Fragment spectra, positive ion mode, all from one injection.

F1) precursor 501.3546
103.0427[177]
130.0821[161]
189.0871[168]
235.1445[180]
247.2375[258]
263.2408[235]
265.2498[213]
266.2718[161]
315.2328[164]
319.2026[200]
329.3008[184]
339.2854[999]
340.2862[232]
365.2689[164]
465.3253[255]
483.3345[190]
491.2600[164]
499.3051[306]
Ion formula C29H50NaO5+; adduct and structure open. This ion alone may not settle the call. It comes off at 376 s.

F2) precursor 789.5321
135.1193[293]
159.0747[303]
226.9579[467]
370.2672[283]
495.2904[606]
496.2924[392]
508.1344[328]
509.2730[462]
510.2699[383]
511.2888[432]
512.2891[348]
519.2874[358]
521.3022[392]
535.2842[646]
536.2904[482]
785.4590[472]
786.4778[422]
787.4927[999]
Best ion formula, uncertain: C40H78NaO13+. This ion alone may not settle the call. It comes off at 566 s.

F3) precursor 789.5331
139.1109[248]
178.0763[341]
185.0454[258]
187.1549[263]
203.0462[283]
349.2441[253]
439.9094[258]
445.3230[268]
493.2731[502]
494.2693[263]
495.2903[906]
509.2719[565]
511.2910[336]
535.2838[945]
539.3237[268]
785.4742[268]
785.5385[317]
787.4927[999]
Ion formula C40H78NaO13+; adduct and structure open. This ion alone may not settle the call. It comes off at 567 s.

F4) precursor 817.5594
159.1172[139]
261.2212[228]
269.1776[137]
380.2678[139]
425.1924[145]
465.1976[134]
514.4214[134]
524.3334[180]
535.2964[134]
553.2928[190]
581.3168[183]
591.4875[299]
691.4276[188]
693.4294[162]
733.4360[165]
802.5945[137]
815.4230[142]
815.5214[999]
Best ion formula, uncertain: C42H82NaO13+. This ion alone may not settle the call. It comes off at 614 s.

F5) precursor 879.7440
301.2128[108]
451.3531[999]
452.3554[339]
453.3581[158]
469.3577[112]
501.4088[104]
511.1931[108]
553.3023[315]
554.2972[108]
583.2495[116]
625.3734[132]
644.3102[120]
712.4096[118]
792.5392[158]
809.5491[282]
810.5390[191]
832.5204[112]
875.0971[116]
Best ion formula, uncertain: C57H99O6+. It comes off at 629 s.

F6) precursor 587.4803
91.0606[348]
119.0874[314]
145.1009[331] C11H13+
147.1217[348]
159.1163[508] C12H15+
167.1049[468] C10H15O2+
201.1604[314] C10H21N2O2+
233.1893[428] C16H25O+
259.2200[747]
309.2400[519] C19H33O3+
335.2606[999] C21H35O3+
475.3495[451] C28H47N2O4+
569.4636[519] C36H61N2O3+ (H2O lost)
570.4692[519]
583.8932[405]
584.4442[365]
585.4228[599]
585.4761[491]
Best ion formula, uncertain: C36H63N2O4+. (p = 0.56). It comes off at 643 s.
Structure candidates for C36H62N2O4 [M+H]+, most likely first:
- CCC1C(O)C2C3CCC(C(C)CCOC(=O)N4CCC(N5CCCCC5)CC4)C3(C)CCC2C2(C)CCC(O)CC12, p=0.22
- none of these, p=0.78

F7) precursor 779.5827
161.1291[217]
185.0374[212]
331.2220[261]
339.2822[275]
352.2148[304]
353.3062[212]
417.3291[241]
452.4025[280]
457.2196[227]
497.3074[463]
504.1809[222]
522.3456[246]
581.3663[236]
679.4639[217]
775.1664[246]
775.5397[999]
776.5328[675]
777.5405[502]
Best ion formula, uncertain: C42H84O10P+. A better scan would help confirm this. It comes off at 698 s.

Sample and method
Organism: Cyanobacteria
Instrument: maXis
Preparation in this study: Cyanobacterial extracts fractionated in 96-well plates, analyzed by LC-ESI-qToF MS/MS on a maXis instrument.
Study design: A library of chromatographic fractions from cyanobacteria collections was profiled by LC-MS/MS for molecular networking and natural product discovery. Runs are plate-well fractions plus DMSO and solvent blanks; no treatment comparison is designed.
Method: LC-ESI-qToF MS/MS, maXis
Data set: Cyanobacteria
MassIVE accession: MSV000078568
